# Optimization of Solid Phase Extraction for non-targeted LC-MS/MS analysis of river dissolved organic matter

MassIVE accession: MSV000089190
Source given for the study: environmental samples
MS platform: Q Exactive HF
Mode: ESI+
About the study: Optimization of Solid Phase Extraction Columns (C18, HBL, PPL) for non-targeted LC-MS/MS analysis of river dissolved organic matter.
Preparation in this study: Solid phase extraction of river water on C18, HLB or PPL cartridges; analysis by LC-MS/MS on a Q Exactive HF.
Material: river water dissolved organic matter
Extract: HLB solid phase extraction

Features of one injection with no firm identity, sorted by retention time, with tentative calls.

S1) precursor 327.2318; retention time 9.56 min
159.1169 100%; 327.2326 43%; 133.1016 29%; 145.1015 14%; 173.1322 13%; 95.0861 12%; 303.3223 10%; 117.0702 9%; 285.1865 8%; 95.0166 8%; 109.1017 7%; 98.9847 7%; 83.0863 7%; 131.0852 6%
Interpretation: Ion C22H31O2+, likely [M+H]+ of C22H30O2; structure open. Class: Prenol lipids. Confidence 0.73.
Structure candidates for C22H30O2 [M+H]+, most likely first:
- 0.32 CC(C)c1ccc2c(c1)CCC1C(C)(C=CC(=O)O)CCCC21C
- 0.17 C=Cc1cc2c(cc1C(C)C)CCC1C(C)(C(=O)O)CCCC21C
- 0.51 none of these
Peaks:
- 83.0863 = C6H11+
- 95.0861 = C7H11+
- 109.1017 = C8H13+
- 117.0702 = C9H9+
- 131.0852 = C10H11+
- 133.1016 = C10H13+
- 145.1015 = C11H13+
- 159.1169 = C12H15+
- 173.1322 = C13H17+
- 327.2326 = C22H31O2+ precursor

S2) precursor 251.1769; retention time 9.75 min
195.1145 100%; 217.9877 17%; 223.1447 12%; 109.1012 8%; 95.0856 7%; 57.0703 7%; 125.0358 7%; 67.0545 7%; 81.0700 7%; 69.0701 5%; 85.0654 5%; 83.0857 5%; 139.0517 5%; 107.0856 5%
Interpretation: Ion C12H28O3P+, likely [M+H]+ of C12H27O3P; structure open. Class: Organic phosphonic acids and derivatives. Confidence 0.88.
Structure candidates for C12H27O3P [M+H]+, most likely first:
- 0.48 1-diethoxyphosphoryloctane, CCCCCCCCP(=O)(OCC)OCC
- 0.52 none of these
Peaks:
- 57.0703 = C4H9+
- 67.0545 = C5H7+
- 69.0701 = C5H9+
- 81.0700 = C6H9+
- 83.0857 = C6H11+
- 95.0856 = C7H11+
- 107.0856 = C8H11+
- 109.1012 = C8H13+
- 125.0358 = C3H10O3P+
- 139.0517 = C4H12O3P+
- 195.1145 = C8H20O3P+ (C4H8 lost)

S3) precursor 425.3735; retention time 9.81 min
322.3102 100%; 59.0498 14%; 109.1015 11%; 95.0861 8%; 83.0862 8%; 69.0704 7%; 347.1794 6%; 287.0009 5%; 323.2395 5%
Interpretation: Tentatively CCCCCCCCC=CCCCCCCCC(=O)NCCC[N+](C)(C)CC(=O)[O-] or a related isomer (C25H48N2O3, [M+H]+). Class: Carboxylic acids and derivatives. Confidence 0.59.
Structure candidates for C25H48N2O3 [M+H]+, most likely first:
- 0.59 CCCCCCCCC=CCCCCCCCC(=O)NCCC[N+](C)(C)CC(=O)[O-]
- 0.41 none of these
Peaks:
- 59.0498 = C3H7O+
- 69.0704 = C5H9+
- 83.0862 = C6H11+
- 95.0861 = C7H11+
- 109.1015 = C8H13+
- 322.3102 = C21H40NO+

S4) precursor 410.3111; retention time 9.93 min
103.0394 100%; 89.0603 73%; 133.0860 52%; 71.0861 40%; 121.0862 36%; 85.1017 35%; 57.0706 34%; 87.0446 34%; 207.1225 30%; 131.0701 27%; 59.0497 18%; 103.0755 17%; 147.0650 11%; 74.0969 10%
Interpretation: Tentatively 2-[2-[2-[2-(2-decoxyethoxy)ethoxy]ethoxy]ethoxy]acetic acid, CCCCCCCCCCOCCOCCOCCOCCOCC(=O)O or a related isomer (C20H40O7, [M+NH4]+). Class: Carboxylic acids and derivatives. Confidence 0.57.
Structure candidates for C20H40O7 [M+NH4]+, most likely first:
- 0.57 2-[2-[2-[2-(2-decoxyethoxy)ethoxy]ethoxy]ethoxy]acetic acid, CCCCCCCCCCOCCOCCOCCOCCOCC(=O)O
- 0.43 none of these
Peaks:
- 57.0706 = C4H9+
- 59.0497 = C3H7O+
- 71.0861 = C5H11+
- 85.1017 = C6H13+
- 87.0446 = C4H7O2+
- 89.0603 = C4H9O2+
- 103.0394 = C4H7O3+
- 103.0755 = C5H11O2+
- 121.0862 = C5H13O3+
- 131.0701 = C6H11O3+
- 133.0860 = C6H13O3+
- 147.0650 = C6H11O4+
- 207.1225 = C9H19O5+

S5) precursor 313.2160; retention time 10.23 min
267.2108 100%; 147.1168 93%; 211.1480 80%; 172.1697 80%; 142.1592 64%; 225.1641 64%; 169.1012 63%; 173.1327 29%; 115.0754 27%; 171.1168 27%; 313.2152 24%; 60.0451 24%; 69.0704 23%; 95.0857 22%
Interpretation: Ion formula probably C21H29O2+. Confidence 0.63.
Peaks:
- 69.0704 = C5H9+
- 95.0857 = C7H11+
- 115.0754 = C6H11O2+
- 147.1168 = C11H15+
- 169.1012 = C13H13+
- 171.1168 = C13H15+
- 173.1327 = C13H17+
- 211.1480 = C16H19+
- 225.1641 = C17H21+ (C4H8O2 lost)
- 267.2108 = C20H27+ (CH2O2 lost)
- 313.2152 = C21H29O2+ precursor

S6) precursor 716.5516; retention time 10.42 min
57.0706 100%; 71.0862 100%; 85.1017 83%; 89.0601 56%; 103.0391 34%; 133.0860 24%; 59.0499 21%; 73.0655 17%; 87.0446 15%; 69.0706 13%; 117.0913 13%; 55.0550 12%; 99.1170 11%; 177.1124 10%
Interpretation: Ion C36H78NO12+, likely [M+NH4]+ of C36H74O12; structure open. Class: Organooxygen compounds. Confidence 0.82.
Structure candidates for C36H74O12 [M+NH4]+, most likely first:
- 0.16 CCCCCCCCCCOCC(C)OCC(C)OCC(C)OCC(C)OCCOCCOCCOCCOCCOCCOCCO (in silico)
- 0.84 none of these
Peaks:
- 55.0550 = C4H7+
- 57.0706 = C4H9+
- 59.0499 = C3H7O+
- 69.0706 = C5H9+
- 71.0862 = C5H11+
- 73.0655 = C4H9O+
- 85.1017 = C6H13+
- 87.0446 = C4H7O2+
- 89.0601 = C4H9O2+
- 99.1170 = C7H15+
- 103.0391 = C4H7O3+
- 117.0913 = C6H13O2+
- 133.0860 = C6H13O3+
- 177.1124 = C8H17O4+

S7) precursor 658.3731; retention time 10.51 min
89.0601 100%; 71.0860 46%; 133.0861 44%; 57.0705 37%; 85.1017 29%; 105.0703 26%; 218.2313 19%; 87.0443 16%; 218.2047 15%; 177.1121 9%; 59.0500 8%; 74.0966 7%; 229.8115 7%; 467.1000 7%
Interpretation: Small ions: 133.0861 C6H13O3+, 105.0703 C8H9+, 89.0601 C4H9O2+, 87.0443 C4H7O2+, 85.1017 C6H13+, 74.0966 C4H12N+, 71.0860 C5H11+.

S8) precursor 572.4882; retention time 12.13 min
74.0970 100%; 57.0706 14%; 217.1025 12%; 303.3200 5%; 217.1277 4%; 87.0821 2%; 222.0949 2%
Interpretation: Small ions: 74.0970 C4H12N+. Ranked ion formulas (unconfirmed): C33H66NO6+ 0.54.

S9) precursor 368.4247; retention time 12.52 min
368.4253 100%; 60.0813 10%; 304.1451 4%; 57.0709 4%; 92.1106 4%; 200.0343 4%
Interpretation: Ion formula probably C25H54N+. Class: Organonitrogen compounds. Confidence 0.62.
Structure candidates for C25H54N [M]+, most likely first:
- 0.14 docosyl(trimethyl)azanium, CCCCCCCCCCCCCCCCCCCCCC[N+](C)(C)C
- 0.86 none of these
Peaks:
- 57.0709 = C4H9+
- 60.0813 = C3H10N+
- 368.4253 = C25H54N+ precursor

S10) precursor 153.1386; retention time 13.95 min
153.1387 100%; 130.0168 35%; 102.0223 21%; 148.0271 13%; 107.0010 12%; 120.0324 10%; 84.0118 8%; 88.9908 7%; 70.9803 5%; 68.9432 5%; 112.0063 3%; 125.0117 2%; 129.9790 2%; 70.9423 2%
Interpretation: Composition C9H17N2+; not identified further. This ion alone may not settle the call.

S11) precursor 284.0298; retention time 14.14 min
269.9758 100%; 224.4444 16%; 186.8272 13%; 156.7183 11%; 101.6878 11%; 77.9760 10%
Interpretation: Reads as inorganic or metal-containing ion. This scan alone may not settle the call. Confidence 0.78.
